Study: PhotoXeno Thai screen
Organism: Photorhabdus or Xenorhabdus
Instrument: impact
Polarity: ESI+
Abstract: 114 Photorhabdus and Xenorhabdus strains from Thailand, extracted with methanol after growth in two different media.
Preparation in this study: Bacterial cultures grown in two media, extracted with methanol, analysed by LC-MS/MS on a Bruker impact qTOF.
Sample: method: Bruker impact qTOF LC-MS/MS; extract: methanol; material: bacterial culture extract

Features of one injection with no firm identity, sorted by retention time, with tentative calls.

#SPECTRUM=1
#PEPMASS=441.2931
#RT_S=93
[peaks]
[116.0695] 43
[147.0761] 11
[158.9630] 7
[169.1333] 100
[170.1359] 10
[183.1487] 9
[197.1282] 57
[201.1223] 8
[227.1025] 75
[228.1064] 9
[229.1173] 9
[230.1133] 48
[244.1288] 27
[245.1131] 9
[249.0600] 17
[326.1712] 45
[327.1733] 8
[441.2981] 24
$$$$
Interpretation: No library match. Formula candidates: C23H41N2O6+ (83% of fragment height). Fragments with one fitting formula: 116.0695 C5H10NO2+.

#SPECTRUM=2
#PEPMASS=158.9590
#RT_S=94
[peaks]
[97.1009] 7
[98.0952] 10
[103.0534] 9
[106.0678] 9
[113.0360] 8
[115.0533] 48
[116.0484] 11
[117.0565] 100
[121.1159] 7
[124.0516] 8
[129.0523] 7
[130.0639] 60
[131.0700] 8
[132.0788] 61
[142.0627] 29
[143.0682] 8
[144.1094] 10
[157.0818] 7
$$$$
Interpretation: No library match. Formula: undetermined.

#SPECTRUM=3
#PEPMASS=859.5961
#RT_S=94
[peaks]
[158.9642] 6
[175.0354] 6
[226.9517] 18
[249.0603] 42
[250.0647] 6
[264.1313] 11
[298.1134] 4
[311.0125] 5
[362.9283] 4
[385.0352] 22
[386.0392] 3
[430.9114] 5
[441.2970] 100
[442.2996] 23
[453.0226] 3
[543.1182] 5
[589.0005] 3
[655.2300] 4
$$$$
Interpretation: Best ion formula, uncertain: C52H84NaO8+. A better scan would help confirm this.
Ranked candidates for C26H42O4 [2M+Na]+: Diisononyl phthalate, CC(C)CCCCCCOC(=O)c1ccccc1C(=O)OCCCCCCC(C)C: 0.21; bis(2,4-dimethylheptyl) benzene-1,2-dicarboxylate, CCCC(C)CC(C)COC(=O)c1ccccc1C(=O)OCC(C)CC(C)CCC: 0.08; Bis(3,5,5-trimethylhexyl) phthalate, CC(CCOC(=O)c1ccccc1C(=O)OCCC(C)CC(C)(C)C)CC(C)(C)C: 0.07; Dinonyl phthalate, CCCCCCCCCOC(=O)c1ccccc1C(=O)OCCCCCCCCC: 0.04; bis(2,6-dimethylheptyl) benzene-1,2-dicarboxylate, CC(C)CCCC(C)COC(=O)c1ccccc1C(=O)OCC(C)CCCC(C)C: 0.03; other: 0.57
Fragment ions: 175.0354: C8H8NaO3+; 249.0603: C9H13O8+; 311.0125: C14H8NaO7+

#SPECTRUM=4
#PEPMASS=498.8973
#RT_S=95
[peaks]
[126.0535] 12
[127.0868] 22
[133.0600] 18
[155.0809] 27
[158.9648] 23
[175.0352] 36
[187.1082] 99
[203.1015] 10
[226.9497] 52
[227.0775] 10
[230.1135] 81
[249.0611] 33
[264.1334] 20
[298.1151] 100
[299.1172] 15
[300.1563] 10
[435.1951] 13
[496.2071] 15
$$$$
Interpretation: Likely inorganic or metal-containing ion. A better scan would help confirm this.

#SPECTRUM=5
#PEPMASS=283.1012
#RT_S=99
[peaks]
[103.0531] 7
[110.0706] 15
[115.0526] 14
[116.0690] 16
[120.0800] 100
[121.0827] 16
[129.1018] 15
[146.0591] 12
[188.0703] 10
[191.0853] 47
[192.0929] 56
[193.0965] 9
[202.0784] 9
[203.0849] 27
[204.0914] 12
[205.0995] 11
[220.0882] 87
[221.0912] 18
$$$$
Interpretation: Best ion formula, uncertain: C14H16N2NaO3+. Another ion of the same compound would help confirm this.

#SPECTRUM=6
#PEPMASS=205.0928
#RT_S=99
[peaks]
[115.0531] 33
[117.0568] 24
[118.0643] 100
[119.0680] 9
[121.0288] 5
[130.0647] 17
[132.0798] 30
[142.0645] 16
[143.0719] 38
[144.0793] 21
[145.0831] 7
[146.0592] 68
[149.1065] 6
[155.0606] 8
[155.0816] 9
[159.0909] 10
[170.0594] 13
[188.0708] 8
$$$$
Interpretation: [M+H]+ of C11H12N2O2, probably Tryptophan, NC(Cc1c[nH]c2ccccc12)C(=O)O. Likely class: Indoles and derivatives.
Ranked candidates for C11H12N2O2 [M+H]+: Tryptophan, NC(Cc1c[nH]c2ccccc12)C(=O)O: 0.71; other: 0.29
Fragment ions: 115.0531: C9H7+ (loss of C2H6N2O2); 118.0643: C8H8N+ (piece *c1c[nH]c2ccccc12); 121.0288: C7H5O2+ (loss of C4H8N2); 130.0647: C9H8N+ indolylmethyl (quinolinium); 132.0798: C9H10N+ (piece *Cc1c[nH]c2ccccc12); 142.0645: C10H8N+ (loss of CH5NO2); 144.0793: C10H10N+ (loss of CH3NO2); 146.0592: C9H8NO+ (loss of C2H5NO); 149.1065: C9H13N2+ (loss of C2O2); 155.0606: C10H7N2+ (loss of CH6O2); 155.0816: C7H11N2O2+ (loss of C4H2); 159.0909: C10H11N2+ tryptophan immonium; 170.0594: C11H8NO+ (loss of H2O + NH3); 188.0708: C11H10NO2+ (loss of NH3)

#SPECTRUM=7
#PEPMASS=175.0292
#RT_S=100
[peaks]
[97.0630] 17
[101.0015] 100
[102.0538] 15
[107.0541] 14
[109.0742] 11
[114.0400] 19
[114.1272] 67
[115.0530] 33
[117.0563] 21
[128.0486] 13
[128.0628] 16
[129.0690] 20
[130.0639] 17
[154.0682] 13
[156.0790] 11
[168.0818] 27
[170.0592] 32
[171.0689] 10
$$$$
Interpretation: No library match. Formula: undetermined. Fragments with one fitting formula: 102.0538 C4H8NO2+.

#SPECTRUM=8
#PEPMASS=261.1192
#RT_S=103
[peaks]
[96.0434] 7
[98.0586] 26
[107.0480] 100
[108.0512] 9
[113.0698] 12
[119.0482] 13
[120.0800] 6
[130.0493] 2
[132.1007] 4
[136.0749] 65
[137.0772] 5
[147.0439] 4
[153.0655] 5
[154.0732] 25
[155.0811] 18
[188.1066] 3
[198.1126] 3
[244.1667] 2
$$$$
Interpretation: [M+H]+ of C14H16N2O3; probably cyclo(tyrosyl-prolyl), O=C1NC(Cc2ccc(O)cc2)C(=O)N2CCCC12 or a near isomer. Likely class: Carboxylic acids and derivatives.
Ranked candidates for C14H16N2O3 [M+H]+: cyclo(tyrosyl-prolyl), O=C1NC(Cc2ccc(O)cc2)C(=O)N2CCCC12: 0.87; O=C1NC2CCCN(C2=O)C1Cc1ccc(O)cc1: 0.04; other: 0.09
Fragment ions: 96.0434: C5H6NO+; 98.0586: C5H8NO+; 107.0480: C7H7O+; 113.0698: C5H9N2O+; 119.0482: C8H7O+; 136.0749: C8H10NO+; 147.0439: C9H7O2+; 153.0655: C7H9N2O2+; 155.0811: C7H11N2O2+

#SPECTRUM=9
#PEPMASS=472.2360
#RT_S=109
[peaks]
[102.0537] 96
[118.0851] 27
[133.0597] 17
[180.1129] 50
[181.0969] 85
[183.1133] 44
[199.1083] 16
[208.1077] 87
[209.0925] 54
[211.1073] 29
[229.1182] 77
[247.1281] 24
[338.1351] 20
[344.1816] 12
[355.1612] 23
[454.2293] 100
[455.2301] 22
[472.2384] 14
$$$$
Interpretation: Ion C20H34N5O8+, likely [M+H]+ of C20H33N5O8; structure open.
Ranked candidates for C20H33N5O8 [M+H]+: CC(C)C(NC(=O)C(CCC(=O)O)NC(=O)C1CCCN1C(=O)C(N)CCC(N)=O)C(=O)O (in silico): 0.13; CC(C)C(NC(=O)C(CCC(=O)O)NC(=O)C(CCC(N)=O)NC(=O)C1CCCN1)C(=O)O (in silico): 0.03; other: 0.84
Fragment ions: 102.0537: C4H8NO2+; 118.0851: C5H12NO2+; 133.0597: C4H9N2O3+; 180.1129: C9H14N3O+; 181.0969: C9H13N2O2+; 183.1133: C9H15N2O2+; 208.1077: C10H14N3O2+; 211.1073: C10H15N2O3+; 229.1182: C10H17N2O4+; 247.1281: C10H19N2O5+; 344.1816: C15H26N3O6+; 355.1612: C15H23N4O6+; 454.2293: C20H32N5O7+ (loss of H2O); 472.2384: C20H34N5O8+ (precursor)

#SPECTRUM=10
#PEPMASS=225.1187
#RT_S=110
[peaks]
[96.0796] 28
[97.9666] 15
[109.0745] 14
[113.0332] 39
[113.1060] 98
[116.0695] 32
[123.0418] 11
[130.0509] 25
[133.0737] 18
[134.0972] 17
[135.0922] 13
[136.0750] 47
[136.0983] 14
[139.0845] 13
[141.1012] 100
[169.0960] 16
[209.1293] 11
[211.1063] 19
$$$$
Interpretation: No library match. Formula: undetermined. Fragments with one fitting formula: 116.0695 C5H10NO2+, 113.1060 C6H13N2+.

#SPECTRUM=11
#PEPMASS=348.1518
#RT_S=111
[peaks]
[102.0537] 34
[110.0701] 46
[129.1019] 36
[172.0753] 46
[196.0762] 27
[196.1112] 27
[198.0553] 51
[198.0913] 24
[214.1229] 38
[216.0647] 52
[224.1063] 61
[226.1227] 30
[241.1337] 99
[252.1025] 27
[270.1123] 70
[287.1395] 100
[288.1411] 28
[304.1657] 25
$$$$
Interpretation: Reads as calcium adduct ion (CaC11H29N2O6Na+).

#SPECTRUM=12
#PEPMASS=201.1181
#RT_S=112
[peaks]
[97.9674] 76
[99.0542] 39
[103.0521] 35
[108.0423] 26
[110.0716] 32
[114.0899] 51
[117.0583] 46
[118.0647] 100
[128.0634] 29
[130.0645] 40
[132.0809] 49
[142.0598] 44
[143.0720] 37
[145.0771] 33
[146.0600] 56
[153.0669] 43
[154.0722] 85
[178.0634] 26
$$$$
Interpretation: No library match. Formula: undetermined.

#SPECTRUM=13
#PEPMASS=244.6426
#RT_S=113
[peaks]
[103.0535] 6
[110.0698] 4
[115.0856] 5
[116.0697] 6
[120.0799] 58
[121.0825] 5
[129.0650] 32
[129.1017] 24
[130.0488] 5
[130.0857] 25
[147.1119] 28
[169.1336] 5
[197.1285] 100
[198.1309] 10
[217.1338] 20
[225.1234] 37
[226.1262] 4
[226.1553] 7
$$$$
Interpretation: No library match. Formula: undetermined.

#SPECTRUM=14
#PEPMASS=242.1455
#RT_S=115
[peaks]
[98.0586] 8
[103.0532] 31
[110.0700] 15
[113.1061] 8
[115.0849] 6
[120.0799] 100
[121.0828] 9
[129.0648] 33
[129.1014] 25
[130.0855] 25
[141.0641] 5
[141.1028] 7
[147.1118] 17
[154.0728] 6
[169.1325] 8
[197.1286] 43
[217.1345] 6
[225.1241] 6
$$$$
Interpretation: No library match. Formula: undetermined. Fragments with one fitting formula: 115.0849 C5H11N2O+, 113.1061 C6H13N2+.

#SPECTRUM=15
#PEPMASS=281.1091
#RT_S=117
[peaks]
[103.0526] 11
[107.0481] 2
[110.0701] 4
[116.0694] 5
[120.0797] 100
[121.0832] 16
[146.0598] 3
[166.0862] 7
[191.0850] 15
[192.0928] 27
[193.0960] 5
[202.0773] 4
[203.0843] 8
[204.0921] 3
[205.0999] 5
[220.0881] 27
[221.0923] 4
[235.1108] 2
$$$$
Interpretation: Ion C13H17N2O5+, likely [M+H]+ of C13H16N2O5; structure open. A better scan would help confirm this.
Fragment ions: 103.0526: C8H7+; 116.0694: C5H10NO2+; 166.0862: C9H12NO2+

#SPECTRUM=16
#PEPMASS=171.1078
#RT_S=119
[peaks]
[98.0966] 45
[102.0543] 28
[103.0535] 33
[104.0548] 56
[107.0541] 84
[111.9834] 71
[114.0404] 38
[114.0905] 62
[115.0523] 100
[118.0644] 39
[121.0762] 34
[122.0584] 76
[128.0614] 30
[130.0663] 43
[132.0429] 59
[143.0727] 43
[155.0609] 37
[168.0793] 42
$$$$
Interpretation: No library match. Formula: undetermined. Fragments with one fitting formula: 98.0966 C6H12N+.

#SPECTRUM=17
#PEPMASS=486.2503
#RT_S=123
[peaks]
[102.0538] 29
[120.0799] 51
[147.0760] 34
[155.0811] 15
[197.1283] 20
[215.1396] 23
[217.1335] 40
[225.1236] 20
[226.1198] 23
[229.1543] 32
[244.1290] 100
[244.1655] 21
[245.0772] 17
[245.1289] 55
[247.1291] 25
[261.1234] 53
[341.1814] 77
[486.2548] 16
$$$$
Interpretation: Ion C21H36N5O8+, likely [M+H]+ of C21H35N5O8; structure open. A better scan would help confirm this.
Fragment ions: 102.0538: C4H8NO2+; 147.0760: C5H11N2O3+; 155.0811: C7H11N2O2+; 197.1283: C10H17N2O2+; 217.1335: C13H17N2O+; 229.1543: C11H21N2O3+; 486.2548: C21H36N5O8+ (precursor)

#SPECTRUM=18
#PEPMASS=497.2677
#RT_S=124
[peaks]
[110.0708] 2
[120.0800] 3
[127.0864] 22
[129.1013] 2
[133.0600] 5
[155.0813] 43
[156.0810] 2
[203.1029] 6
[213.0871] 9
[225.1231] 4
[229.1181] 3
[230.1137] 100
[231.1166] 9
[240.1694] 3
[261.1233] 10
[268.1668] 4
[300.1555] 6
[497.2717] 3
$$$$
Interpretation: Tentatively CCC(C)C(NC(=O)C1CCCN1C(=O)CN)C(=O)N1CCCC1C(=O)NC(CC(N)=O)C(=O)O or a related isomer (C22H36N6O7, [M+H]+). Likely class: Polypeptides.
Ranked candidates for C22H36N6O7 [M+H]+: CCC(C)C(NC(=O)C1CCCN1C(=O)CN)C(=O)N1CCCC1C(=O)NC(CC(N)=O)C(=O)O: 0.30; CC(C)CC(NC(=O)C1CCCN1C(=O)CN)C(=O)N1CCCC1C(=O)NC(CC(N)=O)C(=O)O (in silico): 0.10; other: 0.60
Fragment ions: 127.0864: C6H11N2O+; 133.0600: C4H9N2O3+; 155.0813: C7H11N2O2+; 225.1231: C11H17N2O3+; 497.2717: C22H37N6O7+ (precursor)

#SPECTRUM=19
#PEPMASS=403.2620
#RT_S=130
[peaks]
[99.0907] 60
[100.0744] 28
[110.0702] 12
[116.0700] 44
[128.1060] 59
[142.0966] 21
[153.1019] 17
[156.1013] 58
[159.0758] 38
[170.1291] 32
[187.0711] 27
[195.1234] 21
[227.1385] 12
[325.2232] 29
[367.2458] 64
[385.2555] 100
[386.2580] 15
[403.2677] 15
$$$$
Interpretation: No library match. Formula: undetermined. Fragments with one fitting formula: 116.0700 C5H10NO2+, 99.0907 C5H11N2+.

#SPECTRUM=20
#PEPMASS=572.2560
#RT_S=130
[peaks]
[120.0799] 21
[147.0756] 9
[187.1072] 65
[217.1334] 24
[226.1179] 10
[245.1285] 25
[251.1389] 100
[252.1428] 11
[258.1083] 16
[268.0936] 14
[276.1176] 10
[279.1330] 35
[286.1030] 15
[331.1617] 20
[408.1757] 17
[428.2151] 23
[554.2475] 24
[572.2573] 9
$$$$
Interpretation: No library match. Formula candidates: C25H44NNaO10P+ (100% of fragment height); C29H38N3O9+ (100% of fragment height). Neutral losses: H2O to 554.2475.

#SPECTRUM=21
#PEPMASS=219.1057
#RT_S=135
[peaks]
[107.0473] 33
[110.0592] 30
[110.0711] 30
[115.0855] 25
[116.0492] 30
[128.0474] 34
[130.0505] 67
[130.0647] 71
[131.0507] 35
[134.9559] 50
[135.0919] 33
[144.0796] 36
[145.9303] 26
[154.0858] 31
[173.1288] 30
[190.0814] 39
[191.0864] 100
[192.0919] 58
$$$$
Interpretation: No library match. Formula: undetermined. Fragments with one fitting formula: 115.0855 C5H11N2O+.

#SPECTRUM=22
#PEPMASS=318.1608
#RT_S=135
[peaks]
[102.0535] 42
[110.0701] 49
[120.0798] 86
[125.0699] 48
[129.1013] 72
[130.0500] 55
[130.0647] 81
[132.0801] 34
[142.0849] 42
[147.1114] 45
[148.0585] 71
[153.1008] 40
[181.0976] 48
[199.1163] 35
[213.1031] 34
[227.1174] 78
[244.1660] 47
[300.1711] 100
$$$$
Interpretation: Best ion formula, uncertain: C13H24N3O6+.
Fragment ions: 102.0535: C4H8NO2+; 110.0701: C5H8N3+; 125.0699: C6H9N2O+; 129.1013: C6H13N2O+; 130.0500: C5H8NO3+; 130.0647: C9H8N+; 132.0801: C9H10N+; 142.0849: C7H12NO2+; 147.1114: C6H15N2O2+; 148.0585: C5H10NO4+; 153.1008: C8H13N2O+; 181.0976: C9H13N2O2+; 244.1660: C11H22N3O3+ (loss of C2H2O3)

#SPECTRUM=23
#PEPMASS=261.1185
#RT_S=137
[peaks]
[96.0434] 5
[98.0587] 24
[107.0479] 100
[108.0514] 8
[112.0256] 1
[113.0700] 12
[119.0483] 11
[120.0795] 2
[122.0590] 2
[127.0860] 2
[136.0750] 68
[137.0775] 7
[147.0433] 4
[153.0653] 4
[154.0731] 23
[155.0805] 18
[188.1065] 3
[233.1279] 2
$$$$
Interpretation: [M+H]+ of C14H16N2O3; probably cyclo(tyrosyl-prolyl), O=C1NC(Cc2ccc(O)cc2)C(=O)N2CCCC12 or a near isomer. Likely class: Carboxylic acids and derivatives.
Ranked candidates for C14H16N2O3 [M+H]+: cyclo(tyrosyl-prolyl), O=C1NC(Cc2ccc(O)cc2)C(=O)N2CCCC12: 0.87; O=C1NC2CCCN(C2=O)C1Cc1ccc(O)cc1: 0.04; other: 0.09
Fragment ions: 96.0434: C5H6NO+; 98.0587: C5H8NO+; 107.0479: C7H7O+; 113.0700: C5H9N2O+; 119.0483: C8H7O+; 136.0750: C8H10NO+; 155.0805: C7H11N2O2+

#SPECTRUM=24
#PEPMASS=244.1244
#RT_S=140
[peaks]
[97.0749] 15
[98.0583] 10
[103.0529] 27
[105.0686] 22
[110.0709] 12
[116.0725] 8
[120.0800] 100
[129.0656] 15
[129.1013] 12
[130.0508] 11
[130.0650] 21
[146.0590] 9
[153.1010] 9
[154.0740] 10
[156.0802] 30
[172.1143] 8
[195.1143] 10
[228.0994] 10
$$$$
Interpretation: Best ion formula, uncertain: C5H18N5O6+. May be an in-source fragment. Some main peaks are unassigned, so the spectrum may be mixed.

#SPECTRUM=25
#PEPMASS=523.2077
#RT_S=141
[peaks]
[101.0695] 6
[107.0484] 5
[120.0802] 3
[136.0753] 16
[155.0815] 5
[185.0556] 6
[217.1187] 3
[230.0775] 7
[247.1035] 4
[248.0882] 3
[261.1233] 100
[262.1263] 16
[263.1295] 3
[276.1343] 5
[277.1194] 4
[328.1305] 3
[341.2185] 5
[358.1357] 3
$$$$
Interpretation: Ion C22H31N6O9+, likely [M+H]+ of C22H30N6O9; structure open.
Ranked candidates for C22H30N6O9 [M+H]+: NC(=O)CCC(NC(=O)C(CC(=O)O)NC(=O)C(N)CC(N)=O)C(=O)NC(Cc1ccccc1)C(=O)O (in silico): 0.15; other: 0.85
Fragment ions: 101.0695: C4H9N2O+; 107.0484: C7H7O+; 136.0753: C8H10NO+; 155.0815: C7H11N2O2+
